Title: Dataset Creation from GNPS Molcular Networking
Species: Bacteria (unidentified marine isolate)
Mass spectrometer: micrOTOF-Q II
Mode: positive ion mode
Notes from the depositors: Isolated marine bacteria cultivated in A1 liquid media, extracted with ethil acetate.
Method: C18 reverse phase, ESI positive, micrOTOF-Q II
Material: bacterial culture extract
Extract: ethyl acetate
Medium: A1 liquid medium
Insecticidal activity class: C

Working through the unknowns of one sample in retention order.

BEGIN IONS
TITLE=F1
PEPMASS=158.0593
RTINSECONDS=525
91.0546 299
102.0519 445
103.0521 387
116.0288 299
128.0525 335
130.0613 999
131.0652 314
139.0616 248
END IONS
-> Best ion formula, uncertain: C10H8NO+. Another ion of the same compound would help confirm this. Some main peaks are unassigned, so the spectrum may be mixed.

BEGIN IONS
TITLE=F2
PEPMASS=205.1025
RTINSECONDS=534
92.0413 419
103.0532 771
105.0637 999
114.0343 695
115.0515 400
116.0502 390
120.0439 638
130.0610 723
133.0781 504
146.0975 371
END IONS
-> Possibly a dimer of the ion at 103.0532. Formula: undetermined. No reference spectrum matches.

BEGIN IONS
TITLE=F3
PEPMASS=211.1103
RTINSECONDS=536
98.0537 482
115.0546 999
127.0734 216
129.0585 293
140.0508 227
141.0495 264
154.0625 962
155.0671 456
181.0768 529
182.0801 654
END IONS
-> Low-mass fragments fit 115.0546 C9H7+. Formula: undetermined. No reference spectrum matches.

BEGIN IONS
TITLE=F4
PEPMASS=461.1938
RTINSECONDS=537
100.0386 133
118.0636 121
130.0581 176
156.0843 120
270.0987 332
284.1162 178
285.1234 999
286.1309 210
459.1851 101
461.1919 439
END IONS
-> Low-mass fragments fit 100.0386 C4H6NO2+. Formula: undetermined. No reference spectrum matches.

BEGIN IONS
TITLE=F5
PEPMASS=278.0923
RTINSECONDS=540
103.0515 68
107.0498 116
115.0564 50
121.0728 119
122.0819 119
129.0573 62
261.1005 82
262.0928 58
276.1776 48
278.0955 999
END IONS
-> Low-mass fragments fit 107.0498 C7H7O+. Formula: undetermined. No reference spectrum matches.

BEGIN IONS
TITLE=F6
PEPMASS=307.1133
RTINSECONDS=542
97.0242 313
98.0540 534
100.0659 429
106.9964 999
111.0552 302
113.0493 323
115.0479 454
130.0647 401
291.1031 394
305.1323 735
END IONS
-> Low-mass fragments fit 111.0552 C5H7N2O+. Formula: undetermined. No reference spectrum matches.

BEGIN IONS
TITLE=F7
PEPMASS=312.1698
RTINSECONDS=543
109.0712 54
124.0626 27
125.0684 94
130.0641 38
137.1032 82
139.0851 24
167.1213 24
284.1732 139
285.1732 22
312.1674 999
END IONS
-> Precursor loses CO to 284.1732. Low-mass fragments fit 130.0641 C9H8N+. Often a marker: 130.0641 (indole methylene); isomers are possible. Formula: undetermined. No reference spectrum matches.

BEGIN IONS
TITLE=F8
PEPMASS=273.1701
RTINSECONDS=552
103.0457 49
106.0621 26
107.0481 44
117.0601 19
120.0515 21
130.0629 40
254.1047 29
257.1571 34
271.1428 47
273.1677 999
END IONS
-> Formula: undetermined. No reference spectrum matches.

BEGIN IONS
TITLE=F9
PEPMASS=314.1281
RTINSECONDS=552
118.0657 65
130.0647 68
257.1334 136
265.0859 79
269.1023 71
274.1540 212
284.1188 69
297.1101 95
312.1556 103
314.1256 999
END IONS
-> Low-mass fragments fit 130.0647 C9H8N+, 118.0657 C8H8N+. Often a marker: 130.0647 (indole methylene); isomers are possible. Formula: undetermined. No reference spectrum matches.

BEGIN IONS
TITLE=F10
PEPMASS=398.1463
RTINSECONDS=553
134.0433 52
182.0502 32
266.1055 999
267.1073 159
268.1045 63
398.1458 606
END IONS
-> Ion C16H24N5O5S+, likely [M+H]+ of C16H23N5O5S; structure open. Estimated probability 0.84.
Candidates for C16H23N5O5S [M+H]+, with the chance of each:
2-Methylthioribosyl-trans-zeatin, CSc1nc(NCC=C(C)CO)c2ncn(C3OC(CO)C(O)C3O)c2n1 (0.15)
CSc1nc(NC(O)C=C(C)C)c2ncn(C3OC(CO)C(O)C3O)c2n1 (0.11)
something else (0.74)
Peaks:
134.0433 C4H8NO4+
266.1055 C11H16N5OS+ loss of C5H8O4
398.1458 precursor

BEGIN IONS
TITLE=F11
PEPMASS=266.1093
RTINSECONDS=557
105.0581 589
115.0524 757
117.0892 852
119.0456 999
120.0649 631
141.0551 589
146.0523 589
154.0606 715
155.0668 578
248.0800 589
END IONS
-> Low-mass fragments fit 120.0649 C4H10NO3+. Formula: undetermined. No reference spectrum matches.

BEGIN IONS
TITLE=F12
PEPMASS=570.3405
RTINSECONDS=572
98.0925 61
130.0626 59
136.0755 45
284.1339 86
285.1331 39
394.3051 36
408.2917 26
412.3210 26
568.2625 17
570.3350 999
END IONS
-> Precursor loses C6H8O6 to 394.3051. Formula: undetermined. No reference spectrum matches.

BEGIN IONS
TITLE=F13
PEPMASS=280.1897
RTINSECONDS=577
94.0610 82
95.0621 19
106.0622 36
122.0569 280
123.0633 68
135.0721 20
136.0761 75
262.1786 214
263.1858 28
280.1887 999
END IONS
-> Precursor loses H2O to 262.1786. Low-mass fragments fit 136.0761 C8H10NO+. Often a marker: 136.0761 (tyrosine immonium); isomers are possible. Formula: undetermined. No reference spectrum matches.

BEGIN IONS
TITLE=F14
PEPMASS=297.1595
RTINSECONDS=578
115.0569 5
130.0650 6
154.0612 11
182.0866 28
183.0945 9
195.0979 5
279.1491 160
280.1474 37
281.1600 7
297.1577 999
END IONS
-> Ion C18H21N2O2+, likely [M+H]+ of C18H20N2O2; structure open. Estimated probability 0.71.
Candidates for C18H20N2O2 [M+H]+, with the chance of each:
CC12CCC(c3c(C(=O)O)nn(-c4ccccc4)c31)C2(C)C (0.15)
CC1CC(=O)C2=C(C1)N1CCc3ccccc3C1CC2=NO (0.15)
8,8-dipyridin-2-yloct-7-enoic acid, O=C(O)CCCCCC=C(c1ccccn1)c1ccccn1 (0.04)
something else (0.66)
Peaks:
279.1491 C18H19N2O+ loss of H2O

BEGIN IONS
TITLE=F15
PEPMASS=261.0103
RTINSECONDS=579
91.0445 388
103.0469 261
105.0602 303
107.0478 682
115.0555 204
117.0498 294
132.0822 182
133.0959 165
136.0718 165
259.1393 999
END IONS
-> Formula: undetermined. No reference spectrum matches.
